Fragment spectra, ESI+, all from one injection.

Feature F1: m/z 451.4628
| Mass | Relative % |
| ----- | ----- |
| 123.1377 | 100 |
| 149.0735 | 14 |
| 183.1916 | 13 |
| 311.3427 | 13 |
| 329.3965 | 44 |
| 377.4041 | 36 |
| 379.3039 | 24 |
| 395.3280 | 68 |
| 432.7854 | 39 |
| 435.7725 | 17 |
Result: Composition C29H59N2O+; not identified further. A better scan would help confirm this. Some main peaks are unassigned, so the spectrum may be mixed. It comes off at 34.5 min.

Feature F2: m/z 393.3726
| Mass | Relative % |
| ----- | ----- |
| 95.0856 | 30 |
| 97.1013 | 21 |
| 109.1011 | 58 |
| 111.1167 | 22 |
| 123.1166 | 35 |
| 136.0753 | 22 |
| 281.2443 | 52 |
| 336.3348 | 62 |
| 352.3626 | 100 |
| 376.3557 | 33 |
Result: Peaks explained: 123.1166 C9H15+, 109.1011 C8H13+. Best ion formula, uncertain: C26H49O2+. Some main peaks are unassigned, so the spectrum may be mixed. It comes off at 33.5 min.

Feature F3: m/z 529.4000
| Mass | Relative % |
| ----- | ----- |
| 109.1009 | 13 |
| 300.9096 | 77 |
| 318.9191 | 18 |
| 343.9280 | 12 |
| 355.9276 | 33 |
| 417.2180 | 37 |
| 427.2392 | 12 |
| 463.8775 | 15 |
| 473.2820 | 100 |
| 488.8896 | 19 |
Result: Best ion formula, uncertain: C32H53N2O4+. Another ion of the same compound would help confirm this. Some main peaks are unassigned, so the spectrum may be mixed. It comes off at 34.1 min.

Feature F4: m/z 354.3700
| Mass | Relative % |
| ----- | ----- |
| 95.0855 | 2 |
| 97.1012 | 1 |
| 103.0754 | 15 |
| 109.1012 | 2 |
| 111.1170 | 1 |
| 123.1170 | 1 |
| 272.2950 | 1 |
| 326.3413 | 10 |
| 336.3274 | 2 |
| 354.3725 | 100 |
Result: Best ion formula, uncertain: C23H48NO+. May be an in-source fragment. It comes off at 33.5 min.

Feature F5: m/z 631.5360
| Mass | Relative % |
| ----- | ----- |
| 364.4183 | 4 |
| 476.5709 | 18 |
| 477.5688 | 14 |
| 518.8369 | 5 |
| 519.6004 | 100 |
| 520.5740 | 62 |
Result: Reads as inorganic or metal-containing ion. It comes off at 33.8 min.

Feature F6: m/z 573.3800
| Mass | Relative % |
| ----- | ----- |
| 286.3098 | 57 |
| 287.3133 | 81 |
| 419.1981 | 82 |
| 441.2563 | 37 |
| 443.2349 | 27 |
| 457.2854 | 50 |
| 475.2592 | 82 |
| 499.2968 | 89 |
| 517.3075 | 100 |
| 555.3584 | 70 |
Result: Formula: undetermined. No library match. It comes off at 34.2 min.

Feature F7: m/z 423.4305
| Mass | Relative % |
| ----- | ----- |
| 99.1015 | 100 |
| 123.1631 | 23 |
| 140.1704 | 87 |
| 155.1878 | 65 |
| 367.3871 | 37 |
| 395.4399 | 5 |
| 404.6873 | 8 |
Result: Best ion formula, uncertain: C27H55N2O+. A better scan would help confirm this. Some main peaks are unassigned, so the spectrum may be mixed. It comes off at 34.2 min.

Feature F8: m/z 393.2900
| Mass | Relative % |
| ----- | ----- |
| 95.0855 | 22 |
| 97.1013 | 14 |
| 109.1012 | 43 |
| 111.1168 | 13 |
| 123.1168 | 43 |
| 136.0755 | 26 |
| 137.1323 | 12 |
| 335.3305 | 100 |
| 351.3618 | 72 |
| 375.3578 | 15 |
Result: Low-mass fragments fit 137.1323 C10H17+, 123.1168 C9H15+, 111.1168 C8H15+, 109.1012 C8H13+, 97.1013 C7H13+, 95.0855 C7H11+. Formula: undetermined. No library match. It comes off at 33.9 min.

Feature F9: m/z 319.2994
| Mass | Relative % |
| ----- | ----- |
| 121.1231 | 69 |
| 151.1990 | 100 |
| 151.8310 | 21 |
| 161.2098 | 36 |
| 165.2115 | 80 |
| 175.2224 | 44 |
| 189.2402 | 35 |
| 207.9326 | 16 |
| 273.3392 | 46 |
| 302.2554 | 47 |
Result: Composition C22H39O+; not identified further. A better scan would help confirm this. Some main peaks are unassigned, so the spectrum may be mixed. It comes off at 33.5 min.

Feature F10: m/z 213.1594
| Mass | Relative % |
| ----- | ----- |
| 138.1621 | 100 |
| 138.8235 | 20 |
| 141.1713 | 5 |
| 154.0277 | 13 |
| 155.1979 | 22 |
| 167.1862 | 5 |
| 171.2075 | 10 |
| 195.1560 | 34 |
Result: Composition C11H21N2O2+; not identified further. A better scan would help confirm this. Some main peaks are unassigned, so the spectrum may be mixed. It comes off at 33.7 min.

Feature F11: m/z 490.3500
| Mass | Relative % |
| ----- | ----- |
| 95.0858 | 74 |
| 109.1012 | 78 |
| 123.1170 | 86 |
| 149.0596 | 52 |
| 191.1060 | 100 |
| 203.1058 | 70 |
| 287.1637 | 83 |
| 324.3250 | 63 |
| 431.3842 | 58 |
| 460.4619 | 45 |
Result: Low-mass fragments fit 123.1170 C9H15+, 109.1012 C8H13+, 95.0858 C7H11+. Formula candidates: C29H48NO5+, score 0.48. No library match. It comes off at 34.4 min.

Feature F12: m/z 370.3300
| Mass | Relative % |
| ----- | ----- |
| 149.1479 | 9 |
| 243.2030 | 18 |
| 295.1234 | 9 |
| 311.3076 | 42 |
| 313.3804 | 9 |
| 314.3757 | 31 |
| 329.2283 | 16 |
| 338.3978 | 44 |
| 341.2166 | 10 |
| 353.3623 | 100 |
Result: Best ion formula, uncertain: C22H44NO3+. A better scan would help confirm this. Some main peaks are unassigned, so the spectrum may be mixed. It comes off at 33.6 min.

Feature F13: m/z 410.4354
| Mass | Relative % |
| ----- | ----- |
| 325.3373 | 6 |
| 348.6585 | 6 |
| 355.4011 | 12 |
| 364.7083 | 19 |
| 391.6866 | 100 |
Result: Composition C27H56NO+; not identified further. A better scan would help confirm this. Some main peaks are unassigned, so the spectrum may be mixed. It comes off at 34.5 min.

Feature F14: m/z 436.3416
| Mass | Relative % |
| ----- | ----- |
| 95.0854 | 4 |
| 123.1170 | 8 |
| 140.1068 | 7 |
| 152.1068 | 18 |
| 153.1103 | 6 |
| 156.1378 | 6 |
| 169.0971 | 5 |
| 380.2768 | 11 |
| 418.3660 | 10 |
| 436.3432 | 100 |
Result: Best ion formula, uncertain: C26H46NO4+. It comes off at 33.7 min.

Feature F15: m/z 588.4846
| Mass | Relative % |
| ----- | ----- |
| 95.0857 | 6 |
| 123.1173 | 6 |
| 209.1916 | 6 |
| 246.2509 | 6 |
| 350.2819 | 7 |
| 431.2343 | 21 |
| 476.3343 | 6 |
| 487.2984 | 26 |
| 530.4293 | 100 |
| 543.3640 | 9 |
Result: Low-mass fragments fit 123.1173 C9H15+, 95.0857 C7H11+. Formula: undetermined. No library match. It comes off at 34.4 min.

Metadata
Species: Homo sapiens
MS platform: LTQ Orbitrap Velos
Treatment: mock infection
Method: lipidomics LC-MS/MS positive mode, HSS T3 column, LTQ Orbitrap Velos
Time: 24 h
Material: primary human airway epithelial cells
Project: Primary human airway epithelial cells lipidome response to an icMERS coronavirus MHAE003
